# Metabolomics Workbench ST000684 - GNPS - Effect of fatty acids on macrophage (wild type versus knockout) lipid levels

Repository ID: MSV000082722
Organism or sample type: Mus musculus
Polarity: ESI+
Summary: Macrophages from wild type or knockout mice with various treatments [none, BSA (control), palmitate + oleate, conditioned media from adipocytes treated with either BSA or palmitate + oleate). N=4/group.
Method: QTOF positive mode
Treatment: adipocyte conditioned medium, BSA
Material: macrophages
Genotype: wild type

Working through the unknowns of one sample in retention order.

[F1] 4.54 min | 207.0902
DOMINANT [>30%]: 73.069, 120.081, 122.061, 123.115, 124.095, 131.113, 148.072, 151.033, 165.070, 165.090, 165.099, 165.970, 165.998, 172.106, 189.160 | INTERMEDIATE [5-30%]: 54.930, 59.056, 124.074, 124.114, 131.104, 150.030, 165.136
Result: Fragments with one fitting formula: 122.061 C7H8NO+. No confident formula. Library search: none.

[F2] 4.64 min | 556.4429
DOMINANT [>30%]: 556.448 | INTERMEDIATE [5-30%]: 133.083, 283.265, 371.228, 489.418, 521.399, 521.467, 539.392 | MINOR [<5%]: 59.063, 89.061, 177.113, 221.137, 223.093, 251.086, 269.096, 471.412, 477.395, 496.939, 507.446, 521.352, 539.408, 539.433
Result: Fragments with one fitting formula: 89.061 C4H9O2+. No confident formula. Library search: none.

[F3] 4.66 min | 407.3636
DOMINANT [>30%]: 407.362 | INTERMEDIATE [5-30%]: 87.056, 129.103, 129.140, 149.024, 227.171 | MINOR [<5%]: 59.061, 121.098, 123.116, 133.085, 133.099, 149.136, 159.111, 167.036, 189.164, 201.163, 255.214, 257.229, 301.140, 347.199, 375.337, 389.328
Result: Neutral losses: CH4O to 375.337. Fragments with one fitting formula: 129.103 C6H13N2O+, 87.056 C3H7N2O+, 59.061 C2H7N2+. No confident formula. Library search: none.

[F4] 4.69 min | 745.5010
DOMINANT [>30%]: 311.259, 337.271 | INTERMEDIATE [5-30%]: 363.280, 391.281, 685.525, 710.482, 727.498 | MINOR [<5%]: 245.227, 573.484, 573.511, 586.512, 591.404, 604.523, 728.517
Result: Likely formula C40H73O10P ([M+H]+, ion C40H74O10P+). Estimated probability 0.85.

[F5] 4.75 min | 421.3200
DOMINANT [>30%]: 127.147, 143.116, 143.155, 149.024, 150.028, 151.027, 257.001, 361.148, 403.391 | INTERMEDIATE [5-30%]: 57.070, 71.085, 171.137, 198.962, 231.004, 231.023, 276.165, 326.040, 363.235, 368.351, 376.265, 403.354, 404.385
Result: Fragments with one fitting formula: 143.155 C8H19N2+, 127.147 C9H19+, 71.085 C5H11+, 57.070 C4H9+. No confident formula. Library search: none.

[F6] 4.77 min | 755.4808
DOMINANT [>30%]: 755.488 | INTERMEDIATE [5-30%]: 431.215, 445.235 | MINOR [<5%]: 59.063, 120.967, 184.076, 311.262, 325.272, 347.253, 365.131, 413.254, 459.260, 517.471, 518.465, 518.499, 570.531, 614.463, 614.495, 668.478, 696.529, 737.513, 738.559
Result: Tentative composition C39H73NaO10P+. This ion alone may not settle the call. Estimated probability 0.76.

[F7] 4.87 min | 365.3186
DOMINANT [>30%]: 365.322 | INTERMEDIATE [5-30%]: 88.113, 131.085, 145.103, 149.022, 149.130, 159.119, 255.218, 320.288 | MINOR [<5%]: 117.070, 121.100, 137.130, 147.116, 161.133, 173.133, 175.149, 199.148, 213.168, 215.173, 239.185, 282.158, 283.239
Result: Fragments with one fitting formula: 173.133 C13H17+, 161.133 C12H17+, 131.085 C10H11+, 117.070 C9H9+, 88.113 C5H14N+. No confident formula. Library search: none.

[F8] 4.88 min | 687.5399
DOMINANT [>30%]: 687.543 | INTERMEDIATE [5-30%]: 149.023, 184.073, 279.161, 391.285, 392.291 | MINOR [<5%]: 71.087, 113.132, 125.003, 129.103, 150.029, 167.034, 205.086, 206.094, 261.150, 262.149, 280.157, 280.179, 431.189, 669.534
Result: Likely formula C38H75N2O6P ([M+H]+, ion C38H76N2O6P+). Estimated probability 0.89.
